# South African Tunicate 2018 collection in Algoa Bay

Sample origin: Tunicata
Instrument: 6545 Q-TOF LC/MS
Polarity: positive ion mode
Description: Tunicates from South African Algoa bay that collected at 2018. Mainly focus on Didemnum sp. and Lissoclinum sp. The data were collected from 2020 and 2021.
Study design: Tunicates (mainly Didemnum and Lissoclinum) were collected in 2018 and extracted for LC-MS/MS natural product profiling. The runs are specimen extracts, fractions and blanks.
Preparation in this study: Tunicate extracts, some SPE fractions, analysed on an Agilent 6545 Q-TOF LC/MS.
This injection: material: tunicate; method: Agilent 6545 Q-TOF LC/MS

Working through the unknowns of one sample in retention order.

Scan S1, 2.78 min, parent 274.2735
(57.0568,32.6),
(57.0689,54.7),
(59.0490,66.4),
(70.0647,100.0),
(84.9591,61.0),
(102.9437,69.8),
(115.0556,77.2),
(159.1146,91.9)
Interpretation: Tentative composition C16H36NO2+.

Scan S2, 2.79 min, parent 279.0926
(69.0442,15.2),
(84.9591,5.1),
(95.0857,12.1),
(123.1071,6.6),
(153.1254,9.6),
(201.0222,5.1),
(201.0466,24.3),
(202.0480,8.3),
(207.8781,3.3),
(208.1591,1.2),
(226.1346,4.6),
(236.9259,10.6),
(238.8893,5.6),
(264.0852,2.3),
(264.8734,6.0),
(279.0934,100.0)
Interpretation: Likely Triphenylphosphine oxide, O=P(c1ccccc1)(c1ccccc1)c1ccccc1 (C18H15OP, [M+H]+).

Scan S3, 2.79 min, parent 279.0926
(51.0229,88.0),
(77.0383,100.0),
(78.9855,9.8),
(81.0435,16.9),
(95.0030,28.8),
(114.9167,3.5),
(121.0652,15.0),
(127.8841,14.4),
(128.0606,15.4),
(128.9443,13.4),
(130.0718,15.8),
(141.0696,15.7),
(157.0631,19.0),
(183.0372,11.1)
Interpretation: Tentative composition C18H16OP+.

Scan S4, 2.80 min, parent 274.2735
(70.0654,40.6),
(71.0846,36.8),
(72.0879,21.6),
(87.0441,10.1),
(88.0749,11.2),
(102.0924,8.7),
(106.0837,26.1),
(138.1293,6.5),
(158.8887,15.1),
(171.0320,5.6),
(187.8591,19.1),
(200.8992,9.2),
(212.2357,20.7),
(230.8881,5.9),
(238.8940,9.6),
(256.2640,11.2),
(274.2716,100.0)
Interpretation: Fragments with one fitting formula: 88.0749 C4H10NO+, 71.0846 C5H11+, 70.0654 C4H8N+.

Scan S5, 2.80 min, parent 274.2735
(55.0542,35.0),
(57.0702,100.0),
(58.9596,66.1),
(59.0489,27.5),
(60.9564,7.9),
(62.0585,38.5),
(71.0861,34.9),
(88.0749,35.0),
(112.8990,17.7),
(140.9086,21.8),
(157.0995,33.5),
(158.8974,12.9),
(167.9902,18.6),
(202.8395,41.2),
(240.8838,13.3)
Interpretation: Composition C16H36NO2+; not identified further. Much of the strong signal is not assigned to this ion.

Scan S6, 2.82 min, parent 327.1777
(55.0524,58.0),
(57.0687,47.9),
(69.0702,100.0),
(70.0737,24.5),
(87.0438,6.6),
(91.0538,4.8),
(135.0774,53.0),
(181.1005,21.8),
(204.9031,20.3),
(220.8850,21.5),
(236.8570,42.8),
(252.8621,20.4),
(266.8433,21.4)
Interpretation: Tentative composition C15H28NaO6+.

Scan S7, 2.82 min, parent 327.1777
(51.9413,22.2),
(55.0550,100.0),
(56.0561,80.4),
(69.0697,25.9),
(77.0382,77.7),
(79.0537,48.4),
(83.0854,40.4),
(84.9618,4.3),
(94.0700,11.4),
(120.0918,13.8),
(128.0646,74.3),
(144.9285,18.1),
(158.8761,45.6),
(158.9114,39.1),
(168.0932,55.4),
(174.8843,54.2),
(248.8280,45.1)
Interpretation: Fragments with one fitting formula: 83.0854 C6H11+, 79.0537 C6H7+, 77.0382 C6H5+, 69.0697 C5H9+, 55.0550 C4H7+.

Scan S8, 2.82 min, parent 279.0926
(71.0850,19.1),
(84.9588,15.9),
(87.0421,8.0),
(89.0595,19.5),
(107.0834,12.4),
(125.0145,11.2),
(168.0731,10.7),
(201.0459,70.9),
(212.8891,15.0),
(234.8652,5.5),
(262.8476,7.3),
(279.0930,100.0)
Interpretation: [M+H]+ of C18H15OP; best candidate, uncertain: Triphenylphosphine oxide, O=P(c1ccccc1)(c1ccccc1)c1ccccc1.

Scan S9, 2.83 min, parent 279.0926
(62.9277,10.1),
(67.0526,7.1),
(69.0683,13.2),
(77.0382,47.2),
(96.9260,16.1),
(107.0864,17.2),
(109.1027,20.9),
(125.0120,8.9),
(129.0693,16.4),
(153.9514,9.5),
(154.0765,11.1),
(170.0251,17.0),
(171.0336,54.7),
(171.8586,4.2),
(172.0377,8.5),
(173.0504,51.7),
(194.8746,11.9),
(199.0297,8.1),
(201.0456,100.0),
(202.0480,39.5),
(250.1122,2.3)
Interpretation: C18H15OP, seen as [M+H]+; assigned to Triphenylphosphine oxide, O=P(c1ccccc1)(c1ccccc1)c1ccccc1.

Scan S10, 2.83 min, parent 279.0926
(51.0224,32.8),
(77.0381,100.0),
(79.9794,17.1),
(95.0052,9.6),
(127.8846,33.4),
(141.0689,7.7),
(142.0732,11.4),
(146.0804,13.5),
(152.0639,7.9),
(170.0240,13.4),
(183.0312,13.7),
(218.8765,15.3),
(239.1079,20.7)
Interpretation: Composition C18H16OP+; not identified further. Much of the strong signal is not assigned to this ion.

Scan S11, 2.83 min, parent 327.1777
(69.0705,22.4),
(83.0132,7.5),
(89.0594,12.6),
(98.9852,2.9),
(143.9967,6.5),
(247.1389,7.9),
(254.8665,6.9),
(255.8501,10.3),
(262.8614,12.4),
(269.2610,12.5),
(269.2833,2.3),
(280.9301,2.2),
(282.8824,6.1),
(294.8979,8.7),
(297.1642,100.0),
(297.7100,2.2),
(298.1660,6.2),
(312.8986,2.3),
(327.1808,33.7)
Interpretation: Fragments with one fitting formula: 89.0594 C4H9O2+, 83.0132 C4H3O2+, 69.0705 C5H9+.

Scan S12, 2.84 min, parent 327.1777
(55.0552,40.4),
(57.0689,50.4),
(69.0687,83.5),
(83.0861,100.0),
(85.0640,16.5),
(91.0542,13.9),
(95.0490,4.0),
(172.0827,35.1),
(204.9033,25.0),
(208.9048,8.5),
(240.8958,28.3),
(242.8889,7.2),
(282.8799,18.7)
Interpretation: Fragments with one fitting formula: 91.0542 C7H7+, 83.0861 C6H11+.

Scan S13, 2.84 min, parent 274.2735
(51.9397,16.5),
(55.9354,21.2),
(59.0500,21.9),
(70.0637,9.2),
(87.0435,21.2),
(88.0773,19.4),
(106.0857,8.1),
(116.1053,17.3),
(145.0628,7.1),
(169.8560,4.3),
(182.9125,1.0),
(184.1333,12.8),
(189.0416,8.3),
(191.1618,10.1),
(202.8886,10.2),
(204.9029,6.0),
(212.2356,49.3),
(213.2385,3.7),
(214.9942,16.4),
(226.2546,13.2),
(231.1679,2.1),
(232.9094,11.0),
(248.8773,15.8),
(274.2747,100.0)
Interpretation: Tentative composition C16H36NO2+.

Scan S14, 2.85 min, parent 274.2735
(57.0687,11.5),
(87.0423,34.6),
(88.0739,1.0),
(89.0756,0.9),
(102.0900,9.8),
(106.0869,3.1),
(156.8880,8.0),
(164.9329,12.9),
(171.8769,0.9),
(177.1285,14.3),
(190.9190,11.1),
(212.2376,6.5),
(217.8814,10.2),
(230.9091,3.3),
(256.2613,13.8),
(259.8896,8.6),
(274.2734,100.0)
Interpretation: Composition C16H36NO2+; not identified further.

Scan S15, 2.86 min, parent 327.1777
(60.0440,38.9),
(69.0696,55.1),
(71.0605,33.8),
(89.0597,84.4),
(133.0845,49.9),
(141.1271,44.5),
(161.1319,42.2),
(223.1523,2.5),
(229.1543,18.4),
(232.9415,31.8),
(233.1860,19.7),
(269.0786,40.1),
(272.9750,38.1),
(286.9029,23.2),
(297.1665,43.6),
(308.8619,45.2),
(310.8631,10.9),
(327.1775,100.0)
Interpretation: Precursor loses CH2O to 297.1665. Fragments with one fitting formula: 161.1319 C12H17+, 89.0597 C4H9O2+, 71.0605 C3H7N2+, 69.0696 C5H9+, 60.0440 C2H6NO+.

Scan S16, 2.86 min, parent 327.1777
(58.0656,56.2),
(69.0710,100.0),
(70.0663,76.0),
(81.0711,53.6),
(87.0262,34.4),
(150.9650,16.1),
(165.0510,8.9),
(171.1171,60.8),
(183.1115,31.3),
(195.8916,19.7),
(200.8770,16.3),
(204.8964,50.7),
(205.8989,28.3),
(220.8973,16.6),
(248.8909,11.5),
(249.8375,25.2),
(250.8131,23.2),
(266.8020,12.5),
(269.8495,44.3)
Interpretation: Fragments with one fitting formula: 171.1171 C13H15+, 58.0656 C3H8N+.
